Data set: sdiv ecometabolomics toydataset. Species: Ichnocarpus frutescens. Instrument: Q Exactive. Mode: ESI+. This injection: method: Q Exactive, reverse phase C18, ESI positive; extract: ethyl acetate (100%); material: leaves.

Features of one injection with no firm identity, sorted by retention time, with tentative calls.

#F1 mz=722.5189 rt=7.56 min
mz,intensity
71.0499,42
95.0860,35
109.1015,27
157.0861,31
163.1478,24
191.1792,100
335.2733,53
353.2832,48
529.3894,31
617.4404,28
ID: Small ions: 109.1015 C8H13+, 95.0860 C7H11+, 71.0499 C4H7O+. Ranked ion formulas (unconfirmed): C41H72NO9+ 0.42. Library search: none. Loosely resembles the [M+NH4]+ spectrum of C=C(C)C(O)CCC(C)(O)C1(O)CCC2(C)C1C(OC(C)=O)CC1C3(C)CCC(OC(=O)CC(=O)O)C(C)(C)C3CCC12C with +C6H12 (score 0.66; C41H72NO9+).

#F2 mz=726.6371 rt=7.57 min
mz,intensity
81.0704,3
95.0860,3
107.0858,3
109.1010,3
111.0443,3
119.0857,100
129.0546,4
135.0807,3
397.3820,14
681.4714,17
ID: C47H84NO4+; most likely C47H80O4 as [M+NH4]+. No structure assigned. A better scan would help confirm this.
Assigned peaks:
  m/z 397.3820 C29H49+
  m/z 119.0857 C9H11+

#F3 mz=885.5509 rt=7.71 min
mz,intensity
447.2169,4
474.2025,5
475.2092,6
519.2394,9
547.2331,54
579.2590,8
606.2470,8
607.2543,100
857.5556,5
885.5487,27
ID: Tentatively Pheophytin-b, C=Cc1c(C)c2cc3nc(c4c5[nH]c(cc6nc(cc1[nH]2)C(C=O)=C6CC)c(C)c5C(=O)C4C(=O)OC)C(CCC(=O)OCC=C(C)CCCC(C)CCCC(C)CCCC(C)C)C3C or a related isomer (C55H72N4O6, [M+H]+).
Assigned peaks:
  m/z 885.5487 C55H73N4O6+ (precursor)
  m/z 857.5556 C54H73N4O5+ (CO lost)
  m/z 607.2543 C35H35N4O6+
  m/z 579.2590 C34H35N4O5+
  m/z 547.2331 C33H31N4O4+
  m/z 519.2394 C32H31N4O3+
  m/z 475.2092 C36H27O+
  m/z 474.2025 C27H28N3O5+
Ranked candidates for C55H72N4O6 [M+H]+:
  Pheophytin-b, C=Cc1c(C)c2cc3nc(c4c5[nH]c(cc6nc(cc1[nH]2)C(C=O)=C6CC)c(C)c5C(=O)C4C(=O)OC)C(CCC(=O)OCC=C(C)CCCC(C)CCCC(C)CCCC(C)C)C3C, p=0.65
  something else, p=0.35

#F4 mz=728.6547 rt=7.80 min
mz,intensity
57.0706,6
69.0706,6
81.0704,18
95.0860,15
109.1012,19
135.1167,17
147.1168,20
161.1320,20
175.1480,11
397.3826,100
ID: C47H86NO4+; most likely C47H82O4 as [M+NH4]+. No structure assigned.
Assigned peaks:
  m/z 397.3826 C29H49+
  m/z 175.1480 C13H19+
  m/z 161.1320 C12H17+
  m/z 147.1168 C11H15+
  m/z 135.1167 C10H15+
  m/z 109.1012 C8H13+
  m/z 95.0860 C7H11+
  m/z 81.0704 C6H9+
  m/z 69.0706 C5H9+
  m/z 57.0706 C4H9+

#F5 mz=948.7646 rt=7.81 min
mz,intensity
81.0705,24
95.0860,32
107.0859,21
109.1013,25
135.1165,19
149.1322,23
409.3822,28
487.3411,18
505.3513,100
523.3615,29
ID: Small ions: 149.1322 C11H17+, 135.1165 C10H15+, 109.1013 C8H13+, 107.0859 C8H11+, 95.0860 C7H11+, 81.0705 C6H9+. No confident formula. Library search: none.

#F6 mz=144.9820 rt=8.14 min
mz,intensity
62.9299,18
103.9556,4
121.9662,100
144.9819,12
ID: Likely inorganic or metal-containing ion.

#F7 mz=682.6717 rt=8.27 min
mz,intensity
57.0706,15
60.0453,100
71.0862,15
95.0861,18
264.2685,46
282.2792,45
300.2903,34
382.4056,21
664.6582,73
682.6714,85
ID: Tentatively the lipid Cer 43:0;O3 (C43H87NO4, [M+H]+).
Assigned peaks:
  m/z 682.6714 C43H88NO4+ (precursor)
  m/z 664.6582 C43H86NO3+ (H2O lost)
  m/z 382.4056 C25H52NO+
  m/z 300.2903 C18H38NO2+
  m/z 282.2792 C18H36NO+
  m/z 264.2685 C18H34N+
  m/z 95.0861 C7H11+
  m/z 71.0862 C5H11+
  m/z 60.0453 C2H6NO+
  m/z 57.0706 C4H9+

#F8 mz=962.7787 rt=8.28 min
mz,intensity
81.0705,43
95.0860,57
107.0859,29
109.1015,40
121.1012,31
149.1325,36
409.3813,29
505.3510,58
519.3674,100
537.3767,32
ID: Small ions: 149.1325 C11H17+, 121.1012 C9H13+, 109.1015 C8H13+, 107.0859 C8H11+, 95.0860 C7H11+, 81.0705 C6H9+. No confident formula. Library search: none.

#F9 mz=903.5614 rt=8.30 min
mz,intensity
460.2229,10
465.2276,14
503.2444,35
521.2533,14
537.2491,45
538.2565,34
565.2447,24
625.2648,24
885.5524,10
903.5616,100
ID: Tentatively C=Cc1c(C)c2cc3nc(c4c5nc(cc6[nH]c(cc1[nH]2)c(C)c6CC)C(C)=C5C(=O)OC4(O)C(=O)OC)C(CCC(=O)OCC=C(C)CCCC(C)CCCC(C)CCCC(C)C)C3C or a related isomer (C55H74N4O7, [M+H]+).
Assigned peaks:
  m/z 903.5616 C55H75N4O7+ (precursor)
  m/z 885.5524 C55H73N4O6+ (H2O lost)
  m/z 625.2648 C35H37N4O7+
  m/z 565.2447 C33H33N4O5+
  m/z 537.2491 C32H33N4O4+
  m/z 460.2229 C27H30N3O4+
Ranked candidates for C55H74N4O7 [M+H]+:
  C=Cc1c(C)c2cc3nc(c4c5nc(cc6[nH]c(cc1[nH]2)c(C)c6CC)C(C)=C5C(=O)OC4(O)C(=O)OC)C(CCC(=O)OCC=C(C)CCCC(C)CCCC(C)CCCC(C)C)C3C, p=0.59
  something else, p=0.41

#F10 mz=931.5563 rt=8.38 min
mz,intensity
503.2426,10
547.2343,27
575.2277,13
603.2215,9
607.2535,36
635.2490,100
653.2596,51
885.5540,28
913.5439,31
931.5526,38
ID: Neutral losses: H2O to 913.5439, CH2O2 to 885.5540. No confident formula. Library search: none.

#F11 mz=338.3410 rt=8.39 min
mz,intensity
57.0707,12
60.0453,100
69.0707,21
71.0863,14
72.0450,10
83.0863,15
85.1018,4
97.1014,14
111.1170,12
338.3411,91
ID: C22H44NO+; most likely C22H43NO as [M+H]+. No structure assigned.
Assigned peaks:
  m/z 338.3411 C22H44NO+ (precursor)
  m/z 111.1170 C8H15+
  m/z 97.1014 C7H13+
  m/z 83.0863 C6H11+
  m/z 72.0450 C3H6NO+
  m/z 71.0863 C5H11+
  m/z 69.0707 C5H9+
  m/z 60.0453 C2H6NO+
  m/z 57.0707 C4H9+
Ranked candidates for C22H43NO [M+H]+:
  N-[(E,7R,11R)-3,7,11,15-tetramethylhexadec-2-enyl]acetamide, CC(=O)NCC=C(C)CCCC(C)CCCC(C)CCCC(C)C, p=0.28
  CCCCCCCCC=CCCCCCCCCCCNC(C)=O (in silico), p=0.08
  something else, p=0.64

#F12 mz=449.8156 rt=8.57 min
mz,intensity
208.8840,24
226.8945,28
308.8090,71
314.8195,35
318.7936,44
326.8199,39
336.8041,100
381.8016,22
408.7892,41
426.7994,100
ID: Likely inorganic or metal-containing ion.
